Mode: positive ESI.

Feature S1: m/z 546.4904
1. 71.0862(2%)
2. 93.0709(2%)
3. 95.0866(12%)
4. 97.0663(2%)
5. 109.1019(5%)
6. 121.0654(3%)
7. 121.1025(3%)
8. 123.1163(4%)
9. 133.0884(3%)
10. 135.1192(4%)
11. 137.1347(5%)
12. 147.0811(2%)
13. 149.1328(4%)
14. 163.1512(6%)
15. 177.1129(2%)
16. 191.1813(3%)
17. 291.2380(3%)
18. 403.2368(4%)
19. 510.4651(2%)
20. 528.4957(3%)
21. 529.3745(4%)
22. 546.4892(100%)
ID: Best ion formula, uncertain: C35H64NO3+. A better scan would help confirm this. (p = 0.77). tR 667 s.
Fragment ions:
  71.0862 C5H11+
  93.0709 C7H9+
  95.0866 C7H11+
  97.0663 C6H9O+
  109.1019 C8H13+
  121.0654 C8H9O+
  121.1025 C9H13+
  147.0811 C10H11O+
  149.1328 C11H17+
  191.1813 C14H23+
  546.4892 C35H64NO3+ (precursor)

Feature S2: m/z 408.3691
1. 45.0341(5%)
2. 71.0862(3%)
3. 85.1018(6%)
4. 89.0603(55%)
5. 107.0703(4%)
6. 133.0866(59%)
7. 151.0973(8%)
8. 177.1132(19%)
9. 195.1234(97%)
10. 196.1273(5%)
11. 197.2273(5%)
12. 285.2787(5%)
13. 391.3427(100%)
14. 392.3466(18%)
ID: Tentatively 2-[2-[2-(2-tetradecoxyethoxy)ethoxy]ethoxy]ethanol, CCCCCCCCCCCCCCOCCOCCOCCOCCO or a related isomer (C22H46O5, [M+NH4]+). Class: Organooxygen compounds. (p = 0.61). tR 677 s.
Candidates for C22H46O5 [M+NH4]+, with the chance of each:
  2-[2-[2-(2-tetradecoxyethoxy)ethoxy]ethoxy]ethanol, CCCCCCCCCCCCCCOCCOCCOCCOCCO: 0.61
  other: 0.39
Fragment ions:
  45.0341 C2H5O+
  85.1018 C6H13+
  107.0703 C4H11O3+
  151.0973 C6H15O4+
  195.1234 C8H19O5+
  197.2273 C14H29+
  391.3427 C22H47O5+ (NH3 lost)

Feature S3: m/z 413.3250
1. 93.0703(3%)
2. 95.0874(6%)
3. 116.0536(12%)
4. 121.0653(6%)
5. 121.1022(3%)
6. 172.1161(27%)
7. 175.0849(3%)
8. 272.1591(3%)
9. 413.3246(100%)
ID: Ion formula C22H46NaO5+; adduct and structure open. This ion alone may not settle the call. tR 681 s.

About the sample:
Organism or sample type: Streptomyces sp. BRA-346
Acquired on: ESI-qQTOF Impact II
Treatment: sodium butyrate
Dose: 50 uM
Method: positive mode UPLC-MS/MS
Extract: ethyl acetate crude extract
Data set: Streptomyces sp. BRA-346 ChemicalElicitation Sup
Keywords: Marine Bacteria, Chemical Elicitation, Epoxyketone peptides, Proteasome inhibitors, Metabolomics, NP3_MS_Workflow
